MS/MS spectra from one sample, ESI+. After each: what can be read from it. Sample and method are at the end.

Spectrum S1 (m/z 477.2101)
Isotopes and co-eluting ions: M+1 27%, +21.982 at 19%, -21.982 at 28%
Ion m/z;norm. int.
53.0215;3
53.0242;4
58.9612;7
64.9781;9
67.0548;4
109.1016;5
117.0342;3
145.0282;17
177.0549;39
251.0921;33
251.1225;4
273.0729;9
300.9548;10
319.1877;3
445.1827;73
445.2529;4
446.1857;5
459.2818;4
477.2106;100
C23H34NaO9+; most likely C23H34O9 as [M+Na]+. No structure assigned. Confidence 0.82. RT = 6.0 min CE 40.
Peaks:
m/z 67.0548 C5H7+
m/z 109.1016 C8H13+
m/z 117.0342 C8H5O+
m/z 145.0282 C9H5O2+
m/z 177.0549 C10H9O3+
m/z 251.0921 C13H15O5+
m/z 319.1877 C17H28NaO4+ (C6H6O5 lost)
m/z 445.1827 C22H30NaO8+ (CH4O lost)
m/z 477.2106 C23H34NaO9+ precursor

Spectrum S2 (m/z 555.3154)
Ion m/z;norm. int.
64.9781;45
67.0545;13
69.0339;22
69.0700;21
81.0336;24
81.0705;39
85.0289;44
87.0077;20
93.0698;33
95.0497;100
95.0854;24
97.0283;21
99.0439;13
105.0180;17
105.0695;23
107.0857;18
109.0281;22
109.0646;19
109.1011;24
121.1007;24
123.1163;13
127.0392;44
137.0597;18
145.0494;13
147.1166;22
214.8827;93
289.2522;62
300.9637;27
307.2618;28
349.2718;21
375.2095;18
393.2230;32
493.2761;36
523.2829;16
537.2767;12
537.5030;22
Best ion formula, uncertain: C30H43N4O6+. This spectrum alone may not be enough to confirm it. Confidence 0.57. The spectrum may be mixed. RT = 6.0 min CE 40.
Peaks:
m/z 67.0545 C5H7+
m/z 69.0339 C4H5O+
m/z 69.0700 C5H9+
m/z 81.0336 C5H5O+
m/z 81.0705 C6H9+
m/z 85.0289 C4H5O2+
m/z 87.0077 C3H3O3+
m/z 93.0698 C7H9+
m/z 95.0497 C6H7O+
m/z 95.0854 C7H11+
m/z 97.0283 C5H5O2+
m/z 99.0439 C5H7O2+
m/z 105.0180 C3H5O4+
m/z 105.0695 C8H9+
m/z 107.0857 C8H11+
m/z 109.0281 C6H5O2+
m/z 109.0646 C7H9O+
m/z 109.1011 C8H13+
m/z 121.1007 C9H13+
m/z 123.1163 C9H15+
m/z 127.0392 C6H7O3+
m/z 137.0597 C8H9O2+
m/z 145.0494 C6H9O4+
m/z 147.1166 C11H15+
m/z 289.2522 C18H31N3+•
m/z 307.2618 C18H33N3O+•

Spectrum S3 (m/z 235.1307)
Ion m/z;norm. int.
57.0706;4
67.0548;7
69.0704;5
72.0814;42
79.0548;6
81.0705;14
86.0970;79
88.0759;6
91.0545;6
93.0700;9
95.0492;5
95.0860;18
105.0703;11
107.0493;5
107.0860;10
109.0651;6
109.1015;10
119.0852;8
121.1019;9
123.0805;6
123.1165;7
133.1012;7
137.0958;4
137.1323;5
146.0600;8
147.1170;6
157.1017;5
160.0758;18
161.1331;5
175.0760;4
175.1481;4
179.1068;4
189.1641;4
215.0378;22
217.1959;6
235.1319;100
By mass alone: 137.1323 C10H17+, 121.1019 C9H13+, 119.0852 C9H11+, 109.1015 C8H13+, 109.0651 C7H9O+, 107.0860 C8H11+, 95.0860 C7H11+, 95.0492 C6H7O+, 93.0700 C7H9+, 88.0759 C4H10NO+, 86.0970 C5H12N+, 81.0705 C6H9+, 79.0548 C6H7+, 72.0814 C4H10N+, 69.0704 C5H9+, 67.0548 C5H7+, 57.0706 C4H9+. Commonly read as 86.0970 (leucine or isoleucine immonium), though other structures fit. Formula: undetermined. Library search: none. The spectrum may be mixed. RT = 6.0 min CE 40.

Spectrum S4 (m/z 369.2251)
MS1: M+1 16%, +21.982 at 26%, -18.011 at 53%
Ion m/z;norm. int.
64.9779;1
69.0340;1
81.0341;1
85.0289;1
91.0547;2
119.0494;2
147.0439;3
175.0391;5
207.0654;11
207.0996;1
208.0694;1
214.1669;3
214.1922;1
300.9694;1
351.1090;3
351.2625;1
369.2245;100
By mass alone: 91.0547 C7H7+, 85.0289 C4H5O2+, 81.0341 C5H5O+, 69.0340 C4H5O+. Formula: undetermined. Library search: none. RT = 6.0 min CE 40.

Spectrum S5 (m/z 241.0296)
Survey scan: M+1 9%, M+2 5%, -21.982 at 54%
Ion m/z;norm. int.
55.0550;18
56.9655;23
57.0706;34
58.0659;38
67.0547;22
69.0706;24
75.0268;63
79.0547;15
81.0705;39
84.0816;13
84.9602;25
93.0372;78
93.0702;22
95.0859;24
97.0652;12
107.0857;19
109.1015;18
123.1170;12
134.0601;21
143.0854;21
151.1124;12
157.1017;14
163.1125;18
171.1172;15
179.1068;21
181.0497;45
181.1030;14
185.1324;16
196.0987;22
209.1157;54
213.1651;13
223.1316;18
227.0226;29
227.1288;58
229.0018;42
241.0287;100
By mass alone: 93.0702 C7H9+, 79.0547 C6H7+, 67.0547 C5H7+, 55.0550 C4H7+. Formula: undetermined. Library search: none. RT = 6.0 min CE 40.

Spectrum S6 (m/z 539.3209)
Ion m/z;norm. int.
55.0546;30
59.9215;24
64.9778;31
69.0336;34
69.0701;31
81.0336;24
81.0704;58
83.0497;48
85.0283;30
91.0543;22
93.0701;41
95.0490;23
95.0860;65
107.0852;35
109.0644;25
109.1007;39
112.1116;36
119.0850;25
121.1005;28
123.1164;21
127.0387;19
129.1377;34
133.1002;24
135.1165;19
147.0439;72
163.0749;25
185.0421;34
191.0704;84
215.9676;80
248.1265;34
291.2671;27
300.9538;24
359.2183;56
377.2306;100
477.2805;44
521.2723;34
By mass alone: 107.0852 C8H11+, 95.0860 C7H11+, 93.0701 C7H9+, 91.0543 C7H7+, 85.0283 C4H5O2+, 83.0497 C5H7O+, 81.0704 C6H9+, 81.0336 C5H5O+, 69.0701 C5H9+, 69.0336 C4H5O+, 55.0546 C4H7+. Commonly read as 91.0543 (benzyl or tropylium), though other structures fit. Formula: undetermined. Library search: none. The spectrum may be mixed. RT = 6.0 min CE 40.

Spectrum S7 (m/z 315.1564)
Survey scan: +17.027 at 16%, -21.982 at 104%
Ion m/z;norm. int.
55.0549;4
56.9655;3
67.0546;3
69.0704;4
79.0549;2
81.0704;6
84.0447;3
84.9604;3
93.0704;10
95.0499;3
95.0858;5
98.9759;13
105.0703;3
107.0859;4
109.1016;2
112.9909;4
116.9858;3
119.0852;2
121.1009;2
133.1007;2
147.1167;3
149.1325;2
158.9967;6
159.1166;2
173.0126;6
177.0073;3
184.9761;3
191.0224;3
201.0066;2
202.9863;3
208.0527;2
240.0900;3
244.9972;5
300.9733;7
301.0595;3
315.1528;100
By mass alone: 149.1325 C11H17+, 147.1167 C11H15+, 121.1009 C9H13+, 119.0852 C9H11+, 109.1016 C8H13+, 107.0859 C8H11+, 105.0703 C8H9+, 95.0858 C7H11+, 95.0499 C6H7O+, 93.0704 C7H9+, 84.0447 C4H6NO+, 81.0704 C6H9+, 79.0549 C6H7+, 69.0704 C5H9+, 67.0546 C5H7+, 55.0549 C4H7+. Commonly read as 84.0447 (glutamate or glutamine fragment), though other structures fit. Formula: undetermined. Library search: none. RT = 6.0 min CE 40.

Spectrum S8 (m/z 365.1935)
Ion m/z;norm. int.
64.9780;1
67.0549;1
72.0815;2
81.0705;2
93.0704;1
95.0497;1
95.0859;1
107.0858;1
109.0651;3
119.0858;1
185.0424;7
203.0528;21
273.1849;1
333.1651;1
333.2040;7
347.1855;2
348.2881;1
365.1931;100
C18H30NaO6+; most likely C18H30O6 as [M+Na]+. No structure assigned. Confidence 0.80. The spectrum may be mixed. RT = 6.0 min CE 40.
Peaks:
m/z 67.0549 C5H7+
m/z 81.0705 C6H9+
m/z 93.0704 C7H9+
m/z 95.0497 C6H7O+
m/z 95.0859 C7H11+
m/z 107.0858 C8H11+
m/z 109.0651 C7H9O+
m/z 119.0858 C9H11+
m/z 185.0424 C6H10NaO5+ (C12H20O lost)
m/z 203.0528 C6H12NaO6+ (C12H18 lost)
m/z 273.1849 C18H25O2+ (H5NaO4 lost)
m/z 365.1931 C18H30NaO6+ precursor

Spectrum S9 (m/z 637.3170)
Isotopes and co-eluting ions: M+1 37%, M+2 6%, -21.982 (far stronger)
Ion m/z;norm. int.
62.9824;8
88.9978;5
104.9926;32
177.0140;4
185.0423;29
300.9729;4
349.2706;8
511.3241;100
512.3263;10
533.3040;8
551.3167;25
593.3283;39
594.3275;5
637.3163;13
Mass differences fit CO2 to 593.3283, C3H2O3 to 551.3167. Formula: undetermined. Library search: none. RT = 6.0 min CE 40.

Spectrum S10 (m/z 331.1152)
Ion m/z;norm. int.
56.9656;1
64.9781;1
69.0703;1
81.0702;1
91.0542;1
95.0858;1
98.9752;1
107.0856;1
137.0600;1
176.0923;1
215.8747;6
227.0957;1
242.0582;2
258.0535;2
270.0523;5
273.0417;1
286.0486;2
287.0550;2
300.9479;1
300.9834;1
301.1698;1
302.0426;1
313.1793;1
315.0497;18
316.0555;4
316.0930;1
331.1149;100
Best ion formula, uncertain: C16H20NaO6+. The spectrum may be mixed. RT = 6.0 min CE 40.

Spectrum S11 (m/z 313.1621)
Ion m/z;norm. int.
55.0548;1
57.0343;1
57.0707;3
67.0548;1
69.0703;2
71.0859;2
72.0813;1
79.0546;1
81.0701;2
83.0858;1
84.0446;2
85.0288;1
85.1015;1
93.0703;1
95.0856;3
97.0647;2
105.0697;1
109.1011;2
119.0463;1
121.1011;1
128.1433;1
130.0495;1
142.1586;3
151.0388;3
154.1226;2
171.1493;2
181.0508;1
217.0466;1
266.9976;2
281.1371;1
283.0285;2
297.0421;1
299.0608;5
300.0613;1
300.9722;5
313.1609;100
By mass alone: 128.1433 C8H18N+, 121.1011 C9H13+, 109.1011 C8H13+, 105.0697 C8H9+, 95.0856 C7H11+, 93.0703 C7H9+, 85.1015 C6H13+, 85.0288 C4H5O2+, 84.0446 C4H6NO+, 83.0858 C6H11+, 81.0701 C6H9+, 79.0546 C6H7+, 72.0813 C4H10N+, 71.0859 C5H11+, 69.0703 C5H9+, 67.0548 C5H7+, 57.0707 C4H9+, 57.0343 C3H5O+, 55.0548 C4H7+. Commonly read as 84.0446 (glutamate or glutamine fragment), though other structures fit. Formula: undetermined. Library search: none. The spectrum may be mixed. RT = 6.0 min CE 40.

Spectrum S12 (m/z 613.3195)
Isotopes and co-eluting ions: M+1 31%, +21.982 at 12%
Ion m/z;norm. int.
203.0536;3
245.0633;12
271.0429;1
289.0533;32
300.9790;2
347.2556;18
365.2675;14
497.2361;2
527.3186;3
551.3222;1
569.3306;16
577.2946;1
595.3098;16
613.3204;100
C29H50NaO12+; most likely C29H50O12 as [M+Na]+. No structure assigned. Confidence 0.79. RT = 6.0 min CE 40.
Peaks:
m/z 203.0536 C6H12NaO6+
m/z 245.0633 C8H14NaO7+
m/z 271.0429 C9H12NaO8+
m/z 289.0533 C9H14NaO9+
m/z 347.2556 C20H36NaO3+
m/z 365.2675 C20H38NaO4+
m/z 497.2361 C23H38NaO10+ (C6H12O2 lost)
m/z 527.3186 C26H48NaO9+ (C3H2O3 lost)
m/z 551.3222 C28H48NaO9+ (CH2O3 lost)
m/z 569.3306 C28H50NaO10+ (CO2 lost)
m/z 595.3098 C29H48NaO11+ (H2O lost)
m/z 613.3204 C29H50NaO12+ precursor

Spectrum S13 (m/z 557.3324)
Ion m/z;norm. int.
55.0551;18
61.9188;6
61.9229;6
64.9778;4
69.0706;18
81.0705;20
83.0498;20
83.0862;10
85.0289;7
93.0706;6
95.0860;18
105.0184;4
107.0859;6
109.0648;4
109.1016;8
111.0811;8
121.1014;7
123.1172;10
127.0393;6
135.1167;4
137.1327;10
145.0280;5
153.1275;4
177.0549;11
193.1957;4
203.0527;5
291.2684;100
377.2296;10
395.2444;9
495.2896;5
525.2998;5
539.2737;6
Tentative formulas, best first: C29H49O10+ (89% of fragment height). Assuming C29H49O10+: peaks explained: 395.2444 C22H35O6+, 291.2684 C20H35O+, 193.1957 C14H25+, 177.0549 C10H9O3+, 153.1275 C10H17O+, 145.0280 C9H5O2+, 137.1327 C10H17+, 135.1167 C10H15+, 127.0393 C6H7O3+, 123.1172 C9H15+, 121.1014 C9H13+, 111.0811 C7H11O+, 109.1016 C8H13+, 109.0648 C7H9O+, 107.0859 C8H11+, 105.0184 C3H5O4+, 95.0860 C7H11+, 93.0706 C7H9+, 85.0289 C4H5O2+, 83.0862 C6H11+, 83.0498 C5H7O+, 81.0705 C6H9+, 69.0706 C5H9+, 55.0551 C4H7+. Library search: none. The spectrum may be mixed. RT = 6.0 min CE 40.

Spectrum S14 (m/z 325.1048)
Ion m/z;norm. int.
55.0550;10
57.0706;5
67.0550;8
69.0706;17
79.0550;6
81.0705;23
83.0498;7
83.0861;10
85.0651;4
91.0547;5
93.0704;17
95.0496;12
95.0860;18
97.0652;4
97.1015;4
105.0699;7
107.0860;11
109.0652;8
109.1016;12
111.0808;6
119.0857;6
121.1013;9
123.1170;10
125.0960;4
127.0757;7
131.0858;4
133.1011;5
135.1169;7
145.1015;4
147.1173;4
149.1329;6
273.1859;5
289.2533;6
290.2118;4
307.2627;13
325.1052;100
C17H18NaO5+; most likely C17H18O5 as [M+Na]+. No structure assigned. Confidence 0.80. The spectrum may be mixed. RT = 6.0 min CE 40.
Peaks:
m/z 55.0550 C4H7+
m/z 57.0706 C4H9+
m/z 67.0550 C5H7+
m/z 69.0706 C5H9+
m/z 79.0550 C6H7+
m/z 81.0705 C6H9+
m/z 83.0498 C5H7O+
m/z 83.0861 C6H11+
m/z 85.0651 C5H9O+
m/z 91.0547 C7H7+
m/z 93.0704 C7H9+
m/z 95.0496 C6H7O+
m/z 95.0860 C7H11+
m/z 97.0652 C6H9O+
m/z 97.1015 C7H13+
m/z 105.0699 C8H9+
m/z 107.0860 C8H11+
m/z 109.0652 C7H9O+
m/z 109.1016 C8H13+
m/z 111.0808 C7H11O+
m/z 119.0857 C9H11+
m/z 121.1013 C9H13+
m/z 123.1170 C9H15+
m/z 125.0960 C8H13O+
m/z 127.0757 C7H11O2+ (C10H7NaO3 lost)
m/z 131.0858 C10H11+ (C7H7NaO5 lost)
m/z 133.1011 C10H13+ (C7H5NaO5 lost)
m/z 135.1169 C10H15+ (C7H3NaO5 lost)
m/z 145.1015 C11H13+ (C6H5NaO5 lost)
m/z 147.1173 C11H15+ (C6H3NaO5 lost)
m/z 325.1052 C17H18NaO5+ precursor

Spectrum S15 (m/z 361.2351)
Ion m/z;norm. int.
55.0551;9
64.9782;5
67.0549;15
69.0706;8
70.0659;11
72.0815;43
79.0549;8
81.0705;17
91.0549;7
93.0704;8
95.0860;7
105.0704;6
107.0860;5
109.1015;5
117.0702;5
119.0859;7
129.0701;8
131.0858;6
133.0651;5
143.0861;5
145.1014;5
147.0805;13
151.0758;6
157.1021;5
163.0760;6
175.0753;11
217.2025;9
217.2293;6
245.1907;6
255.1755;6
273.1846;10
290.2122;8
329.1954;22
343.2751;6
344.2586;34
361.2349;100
By mass alone: 157.1021 C12H13+, 145.1014 C11H13+, 143.0861 C11H11+, 131.0858 C10H11+, 129.0701 C10H9+, 119.0859 C9H11+, 117.0702 C9H9+, 109.1015 C8H13+, 107.0860 C8H11+, 105.0704 C8H9+, 95.0860 C7H11+, 93.0704 C7H9+, 91.0549 C7H7+, 81.0705 C6H9+, 79.0549 C6H7+, 72.0815 C4H10N+, 70.0659 C4H8N+, 69.0706 C5H9+, 67.0549 C5H7+. Commonly read as 91.0549 (benzyl or tropylium), 70.0659 (proline immonium), though other structures fit. Formula: undetermined. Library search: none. The spectrum may be mixed. RT = 6.0 min CE 40.

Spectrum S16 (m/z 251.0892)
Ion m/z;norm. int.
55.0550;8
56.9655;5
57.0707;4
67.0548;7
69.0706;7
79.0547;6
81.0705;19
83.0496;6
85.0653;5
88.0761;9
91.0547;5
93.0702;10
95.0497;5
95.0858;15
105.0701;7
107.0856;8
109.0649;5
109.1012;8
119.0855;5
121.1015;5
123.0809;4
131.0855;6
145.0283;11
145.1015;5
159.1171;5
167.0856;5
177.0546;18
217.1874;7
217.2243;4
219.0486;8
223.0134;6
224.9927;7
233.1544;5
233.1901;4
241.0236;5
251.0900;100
Best ion formula, uncertain: C11H16NaO5+. This ion alone may not settle the call. Confidence 0.75. The spectrum may be mixed. RT = 6.0 min CE 40.
Peaks:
m/z 55.0550 C4H7+ (C7H9NaO5 lost)
m/z 57.0707 C4H9+ (C7H7NaO5 lost)
m/z 67.0548 C5H7+ (C6H9NaO5 lost)
m/z 69.0706 C5H9+ (C6H7NaO5 lost)
m/z 79.0547 C6H7+ (C5H9NaO5 lost)
m/z 81.0705 C6H9+ (C5H7NaO5 lost)
m/z 83.0496 C5H7O+ (C6H9NaO4 lost)
m/z 85.0653 C5H9O+ (C6H7NaO4 lost)
m/z 91.0547 C7H7+ (C4H9NaO5 lost)
m/z 93.0702 C7H9+ (C4H7NaO5 lost)
m/z 95.0497 C6H7O+ (C5H9NaO4 lost)
m/z 95.0858 C7H11+ (C4H5NaO5 lost)
m/z 105.0701 C8H9+ (C3H7NaO5 lost)
m/z 107.0856 C8H11+ (C3H5NaO5 lost)
m/z 109.0649 C7H9O+ (C4H7NaO4 lost)
m/z 109.1012 C8H13+ (C3H3NaO5 lost)
m/z 119.0855 C9H11+ (C2H5NaO5 lost)
m/z 121.1015 C9H13+ (C2H3NaO5 lost)
m/z 123.0809 C8H11O+ (C3H5NaO4 lost)
m/z 131.0855 C10H11+ (CH5NaO5 lost)
m/z 145.0283 C9H5O2+ (C2H11NaO3 lost)
m/z 177.0546 C10H9O3+ (CH7NaO2 lost)
m/z 251.0900 C11H16NaO5+ precursor

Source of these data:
Organism: Triticum aestivum
Acquired on: Thermo Q Exactive HF-X Orbitrap
This injection: material: grain; extract: 80% methanol; strain: Zhoumai 22; method: positive polarity, C18; chromatography: Reversed phase; Thermo Hypersil GOLD C18 (100 x 2.1mm, 1.9um); cultivar: ZM22
Study: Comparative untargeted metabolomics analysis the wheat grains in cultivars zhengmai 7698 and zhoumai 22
